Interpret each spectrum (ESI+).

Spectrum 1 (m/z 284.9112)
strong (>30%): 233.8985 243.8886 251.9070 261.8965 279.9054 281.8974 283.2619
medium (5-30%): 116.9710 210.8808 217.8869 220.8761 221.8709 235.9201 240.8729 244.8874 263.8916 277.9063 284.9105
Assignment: Likely inorganic or metal-containing ion. (p = 0.65). tR 7.9 min.

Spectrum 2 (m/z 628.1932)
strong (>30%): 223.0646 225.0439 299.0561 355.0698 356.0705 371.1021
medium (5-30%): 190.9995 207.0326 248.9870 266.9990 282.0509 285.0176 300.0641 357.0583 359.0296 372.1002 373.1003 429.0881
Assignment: Likely siloxane background ion. This scan alone may not settle the call. (p = 0.93). tR 7.9 min.

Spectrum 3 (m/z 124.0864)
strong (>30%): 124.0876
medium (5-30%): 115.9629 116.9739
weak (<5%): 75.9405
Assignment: Composition C6H10N3+; not identified further. This scan alone may not settle the call. tR 8.0 min.

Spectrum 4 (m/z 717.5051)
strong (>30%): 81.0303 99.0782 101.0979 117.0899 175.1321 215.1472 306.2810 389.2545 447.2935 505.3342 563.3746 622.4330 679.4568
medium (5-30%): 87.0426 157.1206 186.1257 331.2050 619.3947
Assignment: No confident match or formula. tR 8.1 min.

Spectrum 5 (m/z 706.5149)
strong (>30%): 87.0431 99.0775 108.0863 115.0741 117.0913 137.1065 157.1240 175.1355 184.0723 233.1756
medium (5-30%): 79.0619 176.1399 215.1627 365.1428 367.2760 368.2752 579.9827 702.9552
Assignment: Small ions: 137.1065 C8H13N2+. tR 8.1 min.

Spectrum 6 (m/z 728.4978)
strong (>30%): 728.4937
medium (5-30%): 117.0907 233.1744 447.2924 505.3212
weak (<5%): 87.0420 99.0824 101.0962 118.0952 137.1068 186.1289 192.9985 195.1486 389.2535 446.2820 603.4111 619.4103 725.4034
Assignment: Small ions: 137.1068 C8H13N2+, 117.0907 C6H13O2+, 101.0962 C6H13O+. tR 8.1 min.

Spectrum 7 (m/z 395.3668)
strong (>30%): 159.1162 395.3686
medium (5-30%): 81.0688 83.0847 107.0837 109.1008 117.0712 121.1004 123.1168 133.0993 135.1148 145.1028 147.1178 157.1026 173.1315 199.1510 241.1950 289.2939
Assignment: Small ions: 173.1315 C13H17+, 159.1162 C12H15+, 123.1168 C9H15+, 121.1004 C9H13+, 109.1008 C8H13+. tR 8.1 min.

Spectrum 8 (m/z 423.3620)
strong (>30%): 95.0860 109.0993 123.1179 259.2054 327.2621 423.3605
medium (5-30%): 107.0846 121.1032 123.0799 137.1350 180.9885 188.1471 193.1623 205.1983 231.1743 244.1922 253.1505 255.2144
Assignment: Ion formula probably C30H47O+. This scan alone may not settle the call. Some main peaks are unassigned, so the spectrum may be mixed. tR 8.1 min.

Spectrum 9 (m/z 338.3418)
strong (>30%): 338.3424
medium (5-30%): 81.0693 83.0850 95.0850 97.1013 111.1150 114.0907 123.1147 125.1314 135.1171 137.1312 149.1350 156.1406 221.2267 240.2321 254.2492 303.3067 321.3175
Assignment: Composition C22H44NO+; not identified further. tR 8.2 min.

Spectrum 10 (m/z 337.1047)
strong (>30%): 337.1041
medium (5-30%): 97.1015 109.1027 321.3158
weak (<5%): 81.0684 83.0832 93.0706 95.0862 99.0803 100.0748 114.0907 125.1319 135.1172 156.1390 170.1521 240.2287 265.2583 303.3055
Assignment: Small ions: 125.1319 C9H17+, 114.0907 C6H12NO+, 99.0803 C6H11O+. tR 8.2 min.

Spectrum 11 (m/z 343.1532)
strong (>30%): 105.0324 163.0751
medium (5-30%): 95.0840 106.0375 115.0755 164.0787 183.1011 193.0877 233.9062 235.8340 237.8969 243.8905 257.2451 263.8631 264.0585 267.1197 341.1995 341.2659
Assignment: Tentatively Di(propylene glycol) dibenzoate, CC(COCC(C)OC(=O)c1ccccc1)OC(=O)c1ccccc1 or a related isomer (C20H22O5, [M+H]+). Some main peaks are unassigned, so the spectrum may be mixed. tR 8.2 min.

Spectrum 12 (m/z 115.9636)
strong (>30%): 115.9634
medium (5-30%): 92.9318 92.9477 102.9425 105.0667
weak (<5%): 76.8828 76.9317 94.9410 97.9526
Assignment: Likely inorganic or metal-containing ion. (p = 0.65). tR 8.3 min.

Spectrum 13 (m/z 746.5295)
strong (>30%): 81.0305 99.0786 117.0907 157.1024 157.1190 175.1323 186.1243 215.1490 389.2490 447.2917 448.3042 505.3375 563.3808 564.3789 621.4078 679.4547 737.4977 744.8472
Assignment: Small ions: 117.0907 C6H13O2+. tR 8.3 min.

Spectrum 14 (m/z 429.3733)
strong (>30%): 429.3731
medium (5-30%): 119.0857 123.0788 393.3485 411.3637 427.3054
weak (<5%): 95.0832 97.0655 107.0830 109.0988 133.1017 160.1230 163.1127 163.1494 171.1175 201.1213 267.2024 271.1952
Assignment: Ion formula probably C29H49O2+. tR 8.3 min.

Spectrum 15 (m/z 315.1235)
strong (>30%): 105.0332 [C7H5O+] 149.0600 [C9H9O2+]
medium (5-30%): 77.0367 109.1016 [C8H13+] 123.0409 150.0611 155.0033 165.0435 197.1160 218.8698 219.2142 233.8535 243.9006 244.8827 246.1105 265.2580 265.9002 275.0000
Assignment: Tentatively Diethylene glycol dibenzoate, O=C(OCCOCCOC(=O)c1ccccc1)c1ccccc1 or a related isomer (C18H18O5, [M+H]+). (p = 0.56). tR 8.4 min.
Chance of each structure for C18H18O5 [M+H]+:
- Diethylene glycol dibenzoate, O=C(OCCOCCOC(=O)c1ccccc1)c1ccccc1 45%
- something else 55%

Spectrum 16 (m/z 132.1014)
strong (>30%): 86.0960 [C5H12N+ loss of CH2O2] 132.1025 [C6H14NO2+ precursor]
medium (5-30%): 87.1013 89.0007 89.9986 97.0109 106.0158 115.0144 115.9636 116.9741
weak (<5%): 85.9012 100.0142 118.9697
Assignment: Tentatively Leucine, CC(C)CC(N)C(=O)O or a related isomer (C6H13NO2, [M+H]+). (p = 0.51). tR 8.4 min.
Chance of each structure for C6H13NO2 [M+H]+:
- Leucine, CC(C)CC(N)C(=O)O 51%
- Isoleucine, CCC(C)C(N)C(=O)O 7%
- something else 42%

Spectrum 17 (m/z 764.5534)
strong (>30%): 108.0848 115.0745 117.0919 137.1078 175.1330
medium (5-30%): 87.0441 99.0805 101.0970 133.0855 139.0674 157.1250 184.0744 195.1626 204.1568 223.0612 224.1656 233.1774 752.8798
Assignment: Small ions: 133.0855 C6H13O3+, 99.0805 C6H11O+, 87.0441 C4H7O2+. tR 8.4 min.

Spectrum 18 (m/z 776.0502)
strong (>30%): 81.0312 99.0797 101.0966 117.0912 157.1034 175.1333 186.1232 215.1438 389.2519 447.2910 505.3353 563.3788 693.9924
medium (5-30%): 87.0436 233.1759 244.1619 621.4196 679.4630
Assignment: Small ions: 117.0912 C6H13O2+, 99.0797 C6H11O+, 87.0436 C4H7O2+. tR 8.5 min.

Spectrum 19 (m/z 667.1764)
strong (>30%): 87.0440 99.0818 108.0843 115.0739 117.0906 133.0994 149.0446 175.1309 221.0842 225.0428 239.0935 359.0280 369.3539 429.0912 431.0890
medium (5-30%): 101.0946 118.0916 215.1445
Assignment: Likely siloxane background ion. This scan alone may not settle the call. (p = 0.93). tR 8.5 min.

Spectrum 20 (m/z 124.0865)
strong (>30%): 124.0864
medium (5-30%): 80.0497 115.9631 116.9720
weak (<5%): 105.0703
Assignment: Ion formula probably C6H10N3+. This scan alone may not settle the call. tR 8.5 min.

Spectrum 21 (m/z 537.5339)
strong (>30%): 282.2789 [C18H36NO+] 299.3058 [C18H39N2O+]
medium (5-30%): 281.2968 283.2816 300.3113 537.5363 [C34H69N2O2+ precursor]
Assignment: Tentatively N-[2-(hexadecanoylamino)ethyl]hexadecanamide, CCCCCCCCCCCCCCCC(=O)NCCNC(=O)CCCCCCCCCCCCCCC or a related isomer (C34H68N2O2, [M+H]+). (p = 0.68). tR 8.6 min.
Chance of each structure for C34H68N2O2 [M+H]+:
- N-[2-(hexadecanoylamino)ethyl]hexadecanamide, CCCCCCCCCCCCCCCC(=O)NCCNC(=O)CCCCCCCCCCCCCCC 68%
- something else 32%

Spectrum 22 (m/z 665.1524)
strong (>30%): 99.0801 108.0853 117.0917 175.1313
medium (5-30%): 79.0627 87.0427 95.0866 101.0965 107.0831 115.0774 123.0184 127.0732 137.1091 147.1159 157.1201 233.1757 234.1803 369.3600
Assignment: Small ions: 123.0184 C5H3N2O2+, 99.0801 C6H11O+. tR 8.6 min.

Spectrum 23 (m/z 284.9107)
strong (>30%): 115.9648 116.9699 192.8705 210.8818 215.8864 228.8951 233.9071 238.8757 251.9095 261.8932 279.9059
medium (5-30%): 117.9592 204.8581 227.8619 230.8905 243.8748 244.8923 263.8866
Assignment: Likely inorganic or metal-containing ion. (p = 0.65). tR 8.6 min.

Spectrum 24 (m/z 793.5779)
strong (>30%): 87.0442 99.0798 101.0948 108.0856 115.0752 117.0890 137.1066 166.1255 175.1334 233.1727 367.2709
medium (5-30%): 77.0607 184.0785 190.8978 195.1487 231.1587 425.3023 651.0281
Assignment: Small ions: 137.1066 C8H13N2+, 115.0752 C6H11O2+, 99.0798 C6H11O+, 87.0442 C4H7O2+. tR 8.6 min.

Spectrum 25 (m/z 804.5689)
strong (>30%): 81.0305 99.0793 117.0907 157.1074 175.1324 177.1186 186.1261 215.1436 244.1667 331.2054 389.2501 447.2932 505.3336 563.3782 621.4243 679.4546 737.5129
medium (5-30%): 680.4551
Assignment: Small ions: 117.0907 C6H13O2+. tR 8.7 min.

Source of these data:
Organism: Homo sapiens
MS platform: maXis
Sample: clinical group: born by C-section; material: stool; treatment: antibiotic use within <6 months; extract: 90% EtOH
Dataset: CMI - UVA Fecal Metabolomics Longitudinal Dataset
Tags: CMI, GNPS, Fecal, Metabolomics
